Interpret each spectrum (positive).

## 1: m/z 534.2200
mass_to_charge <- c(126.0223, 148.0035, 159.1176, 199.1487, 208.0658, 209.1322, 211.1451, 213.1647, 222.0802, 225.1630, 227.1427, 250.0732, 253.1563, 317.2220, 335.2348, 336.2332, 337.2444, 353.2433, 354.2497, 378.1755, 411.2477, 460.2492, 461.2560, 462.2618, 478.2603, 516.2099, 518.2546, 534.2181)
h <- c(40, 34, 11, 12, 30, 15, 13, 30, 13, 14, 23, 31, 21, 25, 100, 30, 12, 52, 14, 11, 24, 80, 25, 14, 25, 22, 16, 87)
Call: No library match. No formula scored well. Losses from the precursor: H2O to 516.2099. Low-mass fragments fit 159.1176 C12H15+. Retention 4.1 min.

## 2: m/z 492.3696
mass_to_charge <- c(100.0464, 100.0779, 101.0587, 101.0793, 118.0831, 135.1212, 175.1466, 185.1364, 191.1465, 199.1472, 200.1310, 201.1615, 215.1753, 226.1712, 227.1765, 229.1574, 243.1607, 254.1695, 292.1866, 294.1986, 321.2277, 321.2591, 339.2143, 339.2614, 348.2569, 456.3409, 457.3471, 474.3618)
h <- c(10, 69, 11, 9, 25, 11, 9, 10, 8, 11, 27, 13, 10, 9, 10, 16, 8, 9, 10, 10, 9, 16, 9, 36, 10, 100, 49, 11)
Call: Ion formula C29H50NO5+; adduct and structure open. Some main peaks are unassigned, so the spectrum may be mixed. Retention 5.3 min.

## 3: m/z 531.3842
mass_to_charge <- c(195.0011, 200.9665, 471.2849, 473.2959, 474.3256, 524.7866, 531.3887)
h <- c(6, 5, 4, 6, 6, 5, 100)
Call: Ion formula probably C27H56NaO8+. Another ion of the same compound would help confirm this. Retention 6.7 min.

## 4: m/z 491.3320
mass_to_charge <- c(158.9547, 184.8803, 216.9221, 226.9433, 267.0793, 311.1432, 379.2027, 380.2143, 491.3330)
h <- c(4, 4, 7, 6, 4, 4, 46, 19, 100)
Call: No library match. Ranked ion formulas (unconfirmed): C36H43O+ (score 0.17, explains 62%). Retention 8.4 min.

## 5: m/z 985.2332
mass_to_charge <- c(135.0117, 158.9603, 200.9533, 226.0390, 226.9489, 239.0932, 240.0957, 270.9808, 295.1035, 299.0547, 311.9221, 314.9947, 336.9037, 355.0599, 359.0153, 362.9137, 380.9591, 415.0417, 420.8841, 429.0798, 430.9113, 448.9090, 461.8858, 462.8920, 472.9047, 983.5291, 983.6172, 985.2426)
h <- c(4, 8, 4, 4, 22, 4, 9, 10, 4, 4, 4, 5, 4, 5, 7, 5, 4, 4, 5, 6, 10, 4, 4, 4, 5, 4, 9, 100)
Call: Likely siloxane background ion. This scan alone may not settle the call. Retention 10.4 min.

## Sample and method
Source given for the study: animalia
MS platform: maXis
Preparation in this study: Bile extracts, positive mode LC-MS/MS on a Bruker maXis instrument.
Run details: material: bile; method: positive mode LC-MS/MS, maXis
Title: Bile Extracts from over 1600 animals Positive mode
